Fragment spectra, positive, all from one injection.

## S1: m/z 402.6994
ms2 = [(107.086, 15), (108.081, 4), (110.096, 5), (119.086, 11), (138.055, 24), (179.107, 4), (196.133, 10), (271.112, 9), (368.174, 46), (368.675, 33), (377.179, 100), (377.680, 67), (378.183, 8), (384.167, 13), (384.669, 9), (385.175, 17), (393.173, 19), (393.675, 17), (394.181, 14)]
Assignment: By mass alone: 138.055 C7H8NO2+, 119.086 C9H11+, 107.086 C8H11+. Observed at 162 s.

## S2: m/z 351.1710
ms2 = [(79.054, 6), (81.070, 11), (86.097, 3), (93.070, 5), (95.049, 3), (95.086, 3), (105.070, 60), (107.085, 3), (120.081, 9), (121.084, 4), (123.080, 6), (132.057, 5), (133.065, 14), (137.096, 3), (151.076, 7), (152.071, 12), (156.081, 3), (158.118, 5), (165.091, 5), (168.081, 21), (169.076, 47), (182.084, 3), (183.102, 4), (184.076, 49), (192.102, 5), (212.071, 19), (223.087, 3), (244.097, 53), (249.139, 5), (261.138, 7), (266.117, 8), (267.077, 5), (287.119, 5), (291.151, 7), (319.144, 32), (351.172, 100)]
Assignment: Precursor loses CH4O to 319.144. Ranked ion formulas (unconfirmed): C21H23N2O3+ (97% of fragment height). The first would be C21H22N2O3 as [M+H]+. Assuming C21H23N2O3+: assigned ions: 319.144 C20H19N2O2+, 287.119 C19H15N2O+, 267.077 C15H11N2O3+, 266.117 C17H16NO2+, 261.138 C18H17N2+, 249.139 C17H17N2+, 244.097 C14H14NO3+, 223.087 C14H11N2O+, 212.071 C13H10NO2+, 192.102 C11H14NO2+, 184.076 C12H10NO+, 183.102 C10H15O3+, 169.076 C11H9N2+, 168.081 C12H10N+, 165.091 C10H13O2+, 158.118 C8H16NO2+, 156.081 C11H10N+, 152.071 C8H10NO2+, 151.076 C9H11O2+, 137.096 C9H13O+, 133.065 C9H9O+, 123.080 C8H11O+, 120.081 C8H10N+, 107.085 C8H11+, 105.070 C8H9+, 95.086 C7H11+, 95.049 C6H7O+, 93.070 C7H9+, 86.097 C5H12N+, 81.070 C6H9+, 79.054 C6H7+. Observed at 180 s.

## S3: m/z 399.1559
ms2 = [(70.066, 10, "C4H8N+"), (84.081, 6, "C5H10N+"), (86.097, 15, "C5H12N+"), (116.071, 6, "C5H10NO2+"), (121.089, 6), (156.081, 6, "C11H10N+"), (158.060, 12, "C10H8NO+"), (168.081, 6, "C12H10N+"), (180.081, 7, "C13H10N+"), (194.061, 6, "C13H8NO+"), (206.097, 21, "C15H12N+"), (234.092, 34, "C16H12NO+"), (234.129, 8, "C17H16N+"), (238.087, 6), (239.095, 7), (247.123, 6, "C17H15N2+"), (248.109, 6), (261.138, 7, "C18H17N2+"), (262.087, 48, "C17H12NO2+"), (263.155, 19, "C18H19N2+"), (266.118, 6, "C17H16NO2+"), (280.133, 5, "C18H18NO2+"), (293.129, 19, "C18H17N2O2+"), (294.150, 8, "C19H20NO2+"), (303.113, 5, "C19H15N2O2+ loss of C2H8O4"), (307.145, 17, "C19H19N2O2+ loss of C2H4O4"), (310.109, 11, "C18H16NO4+ loss of C3H7NO2"), (321.124, 86, "C19H17N2O3+ loss of C2H6O3"), (321.160, 10, "C20H21N2O2+ loss of CH2O4"), (322.172, 7), (335.138, 6, "C20H19N2O3+ loss of CH2O2 + H2O"), (339.134, 13, "C19H19N2O4+ loss of C2H4O2"), (339.171, 100), (353.150, 31, "C20H21N2O4+ loss of CH2O2"), (367.166, 13), (399.154, 75, "precursor")]
Assignment: C21H23N2O6+; most likely C21H22N2O6 as [M+H]+. No structure assigned. Estimated probability 0.84. Observed at 174 s.

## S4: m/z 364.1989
ms2 = [(72.081, 22, "C4H10N+"), (136.062, 100, "C5H6N5+"), (171.149, 15, "C9H19N2O+"), (199.144, 5, "C10H19N2O2+"), (346.188, 7, "C17H24N5O3+ loss of H2O"), (364.198, 33, "precursor")]
Assignment: C17H26N5O4+; most likely C17H25N5O4 as [M+H]+. No structure assigned. Estimated probability 0.87. Observed at 170 s.

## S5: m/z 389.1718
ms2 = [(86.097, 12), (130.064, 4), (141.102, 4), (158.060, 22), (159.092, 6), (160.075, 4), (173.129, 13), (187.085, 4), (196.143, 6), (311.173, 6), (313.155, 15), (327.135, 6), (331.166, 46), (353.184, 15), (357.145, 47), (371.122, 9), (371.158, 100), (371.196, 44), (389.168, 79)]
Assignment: Precursor loses CH4O to 357.145. By mass alone: 173.129 C8H17N2O2+, 159.092 C10H11N2+, 86.097 C5H12N+. Observed at 170 s.

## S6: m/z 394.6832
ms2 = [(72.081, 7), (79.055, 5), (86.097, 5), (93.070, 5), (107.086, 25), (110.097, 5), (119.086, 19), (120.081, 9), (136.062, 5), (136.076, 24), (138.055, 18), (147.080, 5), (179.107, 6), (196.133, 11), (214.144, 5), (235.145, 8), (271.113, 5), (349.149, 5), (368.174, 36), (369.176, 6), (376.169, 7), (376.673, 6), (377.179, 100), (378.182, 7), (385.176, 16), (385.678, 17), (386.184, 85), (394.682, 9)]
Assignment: By mass alone: 138.055 C7H8NO2+, 136.076 C8H10NO+, 120.081 C8H10N+, 119.086 C9H11+, 107.086 C8H11+, 72.081 C4H10N+. Possible markers: 136.076 (tyrosine immonium). Observed at 164 s.

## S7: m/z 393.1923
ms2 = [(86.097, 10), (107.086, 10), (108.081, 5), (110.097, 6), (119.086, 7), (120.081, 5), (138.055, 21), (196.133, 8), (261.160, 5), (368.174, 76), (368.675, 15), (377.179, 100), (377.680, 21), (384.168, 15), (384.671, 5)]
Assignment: By mass alone: 138.055 C7H8NO2+, 119.086 C9H11+, 110.097 C7H12N+, 108.081 C7H10N+, 107.086 C8H11+, 86.097 C5H12N+. Observed at 163 s.

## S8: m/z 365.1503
ms2 = [(72.081, 11, "C4H10N+"), (136.062, 15), (137.066, 4), (171.149, 5), (172.153, 5), (287.118, 6, "C19H15N2O+ loss of C2H6O3"), (305.129, 65, "C19H17N2O2+ loss of C2H4O2"), (365.150, 100, "precursor")]
Assignment: C21H21N2O4+; most likely C21H20N2O4 as [M+H]+. No structure assigned. A better scan would help confirm this. Estimated probability 0.77. Observed at 169 s.
Ranked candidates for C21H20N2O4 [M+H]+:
- CCC(O)(C(=O)OC)c1cc2n(c(=O)c1C)Cc1cc3ccccc3nc1-2, p=0.08
- CCC1(O)c2cc3n(c(=O)c2COC1OC)Cc1cc2ccccc2nc1-3, p=0.04
- not listed, p=0.88

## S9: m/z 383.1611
ms2 = [(70.065, 3, "C4H8N+"), (86.097, 12, "C5H12N+"), (107.049, 4, "C7H7O+"), (108.081, 6, "C7H10N+"), (124.076, 7, "C7H10NO+"), (132.102, 4, "C6H14NO2+"), (137.084, 5, "C8H11NO+•"), (144.081, 5, "C10H10N+"), (156.081, 5, "C11H10N+"), (158.060, 3, "C10H8NO+"), (162.055, 4, "C9H8NO2+"), (164.034, 16, "C8H6NO3+"), (167.071, 5, "C9H11O3+"), (170.061, 2, "C11H8NO+"), (180.066, 3, "C9H10NO3+"), (188.034, 3, "C10H6NO3+"), (199.087, 3, "C12H11N2O+"), (206.045, 5, "C10H8NO4+"), (221.106, 3), (224.056, 12, "C10H10NO5+"), (226.086, 3, "C14H12NO2+"), (228.066, 5, "C13H10NO3+"), (234.040, 5, "C11H8NO5+"), (260.132, 3, "C18H16N2+•"), (265.133, 4), (281.128, 7, "C17H17N2O2+"), (305.129, 6, "C19H17N2O2+ loss of C2H6O3"), (319.145, 8, "C20H19N2O2+ loss of CH2O2 + H2O"), (323.139, 23, "C19H19N2O3+ loss of C2H4O2"), (323.177, 8), (337.156, 6), (351.173, 2), (353.188, 4), (365.151, 13), (366.159, 4, "C21H22N2O4+•"), (383.160, 100, "precursor")]
Assignment: Ion formula probably C21H23N2O5+. Estimated probability 0.55. Observed at 177 s.

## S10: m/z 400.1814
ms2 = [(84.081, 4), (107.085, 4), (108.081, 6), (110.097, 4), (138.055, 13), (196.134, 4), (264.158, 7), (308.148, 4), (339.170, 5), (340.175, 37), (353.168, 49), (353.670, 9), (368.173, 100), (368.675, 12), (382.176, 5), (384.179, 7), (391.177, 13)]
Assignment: By mass alone: 138.055 C7H8NO2+, 108.081 C7H10N+. Observed at 172 s.

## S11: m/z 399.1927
ms2 = [(84.081, 9, "C5H10N+"), (108.081, 4, "C7H10N+"), (121.089, 5), (156.081, 5, "C11H10N+"), (220.112, 4, "C16H14N+"), (234.129, 6, "C17H16N+"), (238.087, 7, "C15H12NO2+"), (239.094, 11, "C15H13NO2+•"), (248.108, 5, "C17H14NO+"), (249.139, 4, "C17H17N2+"), (261.139, 4, "C18H17N2+"), (263.154, 20, "C18H19N2+"), (266.118, 7, "C17H16NO2+"), (280.133, 4, "C18H18NO2+"), (289.134, 4, "C19H17N2O+"), (293.129, 4, "C18H17N2O2+"), (294.150, 6, "C19H20NO2+"), (307.144, 13, "C19H19N2O2+ loss of C3H8O3"), (321.160, 9, "C20H21N2O2+ loss of C2H6O3"), (322.171, 7), (339.171, 89, "C20H23N2O3+ loss of C2H4O2"), (367.166, 9, "C21H23N2O4+ loss of CH4O"), (381.185, 5), (399.194, 100, "precursor")]
Assignment: C22H27N2O5+; most likely C22H26N2O5 as [M+H]+. No structure assigned. Estimated probability 0.81. Observed at 171 s.

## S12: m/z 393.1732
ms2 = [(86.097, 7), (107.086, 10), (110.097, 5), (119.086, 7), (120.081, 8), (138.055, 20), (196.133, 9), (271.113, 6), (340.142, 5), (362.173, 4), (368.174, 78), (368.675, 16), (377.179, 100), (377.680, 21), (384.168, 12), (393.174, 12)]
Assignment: By mass alone: 138.055 C7H8NO2+, 120.081 C8H10N+, 119.086 C9H11+, 107.086 C8H11+, 86.097 C5H12N+. Observed at 170 s.

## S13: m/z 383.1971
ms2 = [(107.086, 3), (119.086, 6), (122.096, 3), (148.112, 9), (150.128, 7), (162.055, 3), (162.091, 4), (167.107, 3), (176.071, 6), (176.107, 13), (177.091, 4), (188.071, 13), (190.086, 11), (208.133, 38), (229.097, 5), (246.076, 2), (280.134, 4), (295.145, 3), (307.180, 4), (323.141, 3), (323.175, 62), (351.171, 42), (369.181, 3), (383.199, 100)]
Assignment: Precursor loses CH4O to 351.171, C2H4O2 to 323.175. Ranked ion formulas (unconfirmed): C22H27N2O4+ (97% of fragment height). The first would be C22H26N2O4 as [M+H]+. Assuming C22H27N2O4+: fragments: 369.181 C21H25N2O4+, 351.171 C21H23N2O3+, 323.175 C20H23N2O2+, 307.180 C20H23N2O+, 295.145 C18H19N2O2+, 280.134 C18H18NO2+, 246.076 C13H12NO4+, 229.097 C13H13N2O2+, 208.133 C12H18NO2+, 190.086 C11H12NO2+, 188.071 C11H10NO2+, 177.091 C11H13O2+, 176.107 C11H14NO+, 176.071 C10H10NO2+, 167.107 C10H15O2+, 162.091 C10H12NO+, 162.055 C9H8NO2+, 150.128 C10H16N+, 148.112 C10H14N+, 122.096 C8H12N+, 119.086 C9H11+, 107.086 C8H11+. Observed at 165 s.

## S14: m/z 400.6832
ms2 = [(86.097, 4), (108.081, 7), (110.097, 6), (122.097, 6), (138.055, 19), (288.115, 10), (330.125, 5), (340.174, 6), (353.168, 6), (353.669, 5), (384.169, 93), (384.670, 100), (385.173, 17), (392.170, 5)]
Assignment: By mass alone: 138.055 C7H8NO2+, 122.097 C8H12N+, 110.097 C7H12N+, 108.081 C7H10N+. Observed at 177 s.

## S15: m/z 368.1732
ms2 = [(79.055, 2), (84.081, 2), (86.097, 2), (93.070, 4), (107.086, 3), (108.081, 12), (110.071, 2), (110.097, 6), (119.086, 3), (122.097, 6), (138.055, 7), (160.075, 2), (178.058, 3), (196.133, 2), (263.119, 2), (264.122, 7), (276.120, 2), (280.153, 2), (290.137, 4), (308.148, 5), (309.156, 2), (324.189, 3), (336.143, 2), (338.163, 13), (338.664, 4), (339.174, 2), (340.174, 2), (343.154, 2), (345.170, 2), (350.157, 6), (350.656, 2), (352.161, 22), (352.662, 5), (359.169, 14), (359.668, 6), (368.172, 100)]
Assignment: Precursor loses CH2O to 338.163. By mass alone: 138.055 C7H8NO2+, 122.097 C8H12N+, 119.086 C9H11+, 110.097 C7H12N+, 110.071 C5H8N3+, 108.081 C7H10N+, 107.086 C8H11+, 93.070 C7H9+, 86.097 C5H12N+, 84.081 C5H10N+, 79.055 C6H7+. Observed at 173 s.

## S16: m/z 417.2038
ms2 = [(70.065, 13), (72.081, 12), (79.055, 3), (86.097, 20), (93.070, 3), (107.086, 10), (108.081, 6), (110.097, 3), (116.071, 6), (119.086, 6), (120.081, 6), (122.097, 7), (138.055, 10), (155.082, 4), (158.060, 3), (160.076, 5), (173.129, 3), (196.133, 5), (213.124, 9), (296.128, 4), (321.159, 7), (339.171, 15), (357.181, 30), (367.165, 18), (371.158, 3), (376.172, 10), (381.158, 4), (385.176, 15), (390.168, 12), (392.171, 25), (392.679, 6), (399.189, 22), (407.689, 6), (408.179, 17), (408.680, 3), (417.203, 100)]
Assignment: By mass alone: 173.129 C8H17N2O2+, 155.082 C7H11N2O2+, 138.055 C7H8NO2+, 122.097 C8H12N+, 120.081 C8H10N+, 119.086 C9H11+, 116.071 C5H10NO2+, 110.097 C7H12N+, 108.081 C7H10N+, 107.086 C8H11+, 93.070 C7H9+, 86.097 C5H12N+, 79.055 C6H7+, 72.081 C4H10N+, 70.065 C4H8N+. Possible markers: 120.081 (phenylalanine immonium), 86.097 (leucine or isoleucine immonium), 70.065 (proline immonium). Observed at 165 s.

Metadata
Source given for the study: environmental samples
Instrument: Q Exactive
Method: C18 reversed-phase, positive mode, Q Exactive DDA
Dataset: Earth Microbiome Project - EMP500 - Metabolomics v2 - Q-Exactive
